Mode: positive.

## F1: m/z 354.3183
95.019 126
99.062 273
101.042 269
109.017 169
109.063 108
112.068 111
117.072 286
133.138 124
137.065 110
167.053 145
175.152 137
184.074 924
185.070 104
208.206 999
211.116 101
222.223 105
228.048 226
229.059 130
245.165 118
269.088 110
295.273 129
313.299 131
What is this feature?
No confident formula. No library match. Retention 8.2 min.

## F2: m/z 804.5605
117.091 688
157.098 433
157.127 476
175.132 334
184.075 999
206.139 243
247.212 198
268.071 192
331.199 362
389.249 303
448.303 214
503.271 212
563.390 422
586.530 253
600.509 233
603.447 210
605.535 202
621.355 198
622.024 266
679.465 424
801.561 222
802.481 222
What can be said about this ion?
Tentatively the lipid PC 38:7 (C46H78NO8P, [M+H]+). This scan alone may not settle the call. Retention 9.0 min.
Peak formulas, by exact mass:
- 117.091 C6H13O2+
- 175.132 C9H19O3+
- 184.075 C12H10NO+
- 206.139 C9H20NO4+
- 268.071 C12H15NO4P+
- 389.249 C27H33O2+
- 448.303 C26H42NO5+
- 621.355 C34H54O8P+
- 679.465 C39H68O7P+

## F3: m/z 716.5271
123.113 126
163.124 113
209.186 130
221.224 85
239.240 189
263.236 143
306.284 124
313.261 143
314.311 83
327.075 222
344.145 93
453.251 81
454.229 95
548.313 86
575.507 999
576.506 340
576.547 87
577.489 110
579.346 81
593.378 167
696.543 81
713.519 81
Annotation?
Likely the lipid PE 34:2 (C39H74NO8P, [M+H]+). This scan alone may not settle the call. Retention 9.1 min.
Peak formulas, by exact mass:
- 221.224 C16H29+
- 263.236 C18H31O+
- 575.507 C37H67O4+
- 576.506 C33H71NO4P+

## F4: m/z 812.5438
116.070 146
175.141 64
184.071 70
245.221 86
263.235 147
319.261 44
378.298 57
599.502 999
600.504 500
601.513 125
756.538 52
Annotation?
Ion formula probably C44H79NO10P+. Retention 9.2 min.
Peak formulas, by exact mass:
- 116.070 C5H10NO2+
- 263.235 C18H31O+
- 319.261 C21H35O2+
- 378.298 C23H40NO3+
- 599.502 C39H67O4+

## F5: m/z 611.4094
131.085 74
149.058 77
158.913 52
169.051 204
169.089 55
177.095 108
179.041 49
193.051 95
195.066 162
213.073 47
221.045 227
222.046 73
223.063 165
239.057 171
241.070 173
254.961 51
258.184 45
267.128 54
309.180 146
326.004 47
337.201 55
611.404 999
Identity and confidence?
Small ions: 131.085 C10H11+. No confident formula. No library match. Retention 9.3 min.

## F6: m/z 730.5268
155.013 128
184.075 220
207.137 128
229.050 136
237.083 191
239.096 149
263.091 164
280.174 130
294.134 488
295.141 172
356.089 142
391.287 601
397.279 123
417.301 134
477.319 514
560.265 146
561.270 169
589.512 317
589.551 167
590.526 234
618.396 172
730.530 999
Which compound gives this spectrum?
Mass differences fit C2H8NO4P to 589.512. No confident formula. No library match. Retention 9.3 min.

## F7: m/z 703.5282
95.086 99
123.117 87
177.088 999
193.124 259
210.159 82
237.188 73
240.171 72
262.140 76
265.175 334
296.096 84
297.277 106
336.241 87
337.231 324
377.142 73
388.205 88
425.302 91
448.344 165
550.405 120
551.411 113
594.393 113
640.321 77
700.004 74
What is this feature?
Small ions: 123.117 C9H15+, 95.086 C7H11+. No confident formula. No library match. Retention 9.7 min.

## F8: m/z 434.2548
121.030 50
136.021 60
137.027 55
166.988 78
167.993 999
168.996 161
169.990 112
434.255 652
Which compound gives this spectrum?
Ion formula probably C25H40NOS2+. Retention 9.7 min.
Structure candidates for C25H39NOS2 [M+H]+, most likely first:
- 0.11 CCCCCCCCCCCCCCCCCC(=O)Sc1nc2ccccc2s1 (in silico)
- 0.89 none of these
Peak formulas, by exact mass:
- 136.021 C7H6NS+
- 167.993 C7H6NS2+
- 434.255 C25H40NOS2+ precursor

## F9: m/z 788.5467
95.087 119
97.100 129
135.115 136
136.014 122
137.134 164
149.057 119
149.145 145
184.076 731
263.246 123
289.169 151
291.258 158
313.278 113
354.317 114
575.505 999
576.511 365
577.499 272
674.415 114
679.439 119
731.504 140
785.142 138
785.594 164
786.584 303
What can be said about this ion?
Ion formula probably C42H79NO10P+. Likely class: Glycerophospholipids. Retention 9.9 min.
Peak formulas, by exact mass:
- 95.087 C7H11+
- 97.100 C7H13+
- 184.076 C12H10NO+
- 354.317 C25H40N+
- 575.505 C37H67O4+

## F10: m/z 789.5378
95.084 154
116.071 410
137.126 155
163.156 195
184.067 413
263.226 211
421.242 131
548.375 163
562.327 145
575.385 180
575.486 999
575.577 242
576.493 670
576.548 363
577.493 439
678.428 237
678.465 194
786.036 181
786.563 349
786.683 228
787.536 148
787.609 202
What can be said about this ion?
Small ions: 163.156 C6H19N4O+, 116.071 C5H10NO2+. No confident formula. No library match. Retention 10.1 min.

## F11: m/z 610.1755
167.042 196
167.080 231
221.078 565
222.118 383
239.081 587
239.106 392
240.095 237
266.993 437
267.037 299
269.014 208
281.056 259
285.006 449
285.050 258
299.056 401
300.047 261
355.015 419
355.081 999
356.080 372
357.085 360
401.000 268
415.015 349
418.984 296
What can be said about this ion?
Ion formula probably C27H32NO15+. Retention 10.2 min.
Peak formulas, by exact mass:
- 239.106 C16H15O2+
- 269.014 C7H9O11+
- 299.056 C16H11O6+
- 355.015 C10H11O14+
- 355.081 C19H15O7+
- 356.080 C11H18NO12+
- 401.000 C14H9O14+
- 415.015 C15H11O14+

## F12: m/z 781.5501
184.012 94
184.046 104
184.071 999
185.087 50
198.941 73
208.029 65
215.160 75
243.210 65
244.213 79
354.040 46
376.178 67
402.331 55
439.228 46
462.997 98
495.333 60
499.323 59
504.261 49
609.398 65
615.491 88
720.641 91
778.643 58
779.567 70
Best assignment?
Ion formula probably C44H79NO8P+. The selected precursor is its M+1 isotope peak. Retention 10.5 min.

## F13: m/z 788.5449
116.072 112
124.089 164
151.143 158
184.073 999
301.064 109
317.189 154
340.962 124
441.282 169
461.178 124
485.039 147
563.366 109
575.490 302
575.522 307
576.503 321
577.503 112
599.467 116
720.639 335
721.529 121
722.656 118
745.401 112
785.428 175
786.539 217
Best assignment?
Likely formula C42H78NO10P ([M+H]+, ion C42H79NO10P+). Likely class: Glycerophospholipids. This scan alone may not settle the call. Retention 10.6 min.
Peak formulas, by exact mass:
- 116.072 C5H10NO2+
- 184.073 C5H15NO4P+
- 441.282 C24H41O7+
- 575.490 C33H67O7+
- 577.503 C33H69O7+

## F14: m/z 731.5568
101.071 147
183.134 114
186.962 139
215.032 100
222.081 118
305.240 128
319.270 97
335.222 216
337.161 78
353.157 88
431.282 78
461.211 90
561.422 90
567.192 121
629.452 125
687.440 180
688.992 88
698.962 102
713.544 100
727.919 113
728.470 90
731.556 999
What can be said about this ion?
Mass differences fit H2O to 713.544. Small ions: 101.071 C4H9N2O+. No confident formula. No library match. Retention 11.2 min.

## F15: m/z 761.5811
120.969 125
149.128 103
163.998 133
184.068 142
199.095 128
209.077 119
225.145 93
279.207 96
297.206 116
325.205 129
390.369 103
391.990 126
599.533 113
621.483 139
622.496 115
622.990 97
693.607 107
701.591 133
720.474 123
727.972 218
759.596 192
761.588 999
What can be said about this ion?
Mass differences fit C6H10O5 to 599.533. Small ions: 149.128 C6H17N2O2+. No confident formula. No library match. Retention 11.3 min.

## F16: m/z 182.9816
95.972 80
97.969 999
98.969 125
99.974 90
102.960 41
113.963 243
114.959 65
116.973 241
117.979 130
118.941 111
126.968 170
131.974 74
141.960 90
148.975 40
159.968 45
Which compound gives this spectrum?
Reads as inorganic or metal-containing ion. Retention 12.5 min.

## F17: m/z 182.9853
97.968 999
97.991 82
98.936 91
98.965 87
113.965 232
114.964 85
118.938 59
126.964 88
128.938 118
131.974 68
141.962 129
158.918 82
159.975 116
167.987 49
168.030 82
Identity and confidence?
Reads as inorganic or metal-containing ion. Retention 13.6 min.

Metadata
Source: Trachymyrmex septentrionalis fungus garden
Mass spectrometer: maXis
Preparation in this study: Fungus gardens extracted with dichloromethane:methanol 2:1; UltiMate 3000 UPLC, Kinetex C18 1.7 um 50x2.1 mm column, maXis Q-TOF, ESI positive.
Sample: method: reverse phase C18, ESI positive, maXis Q-TOF; material: fungus garden; extract: dichloromethane-methanol 2:1; latitude and longitude as deposited: 33.08 N, 81.77 W
Study: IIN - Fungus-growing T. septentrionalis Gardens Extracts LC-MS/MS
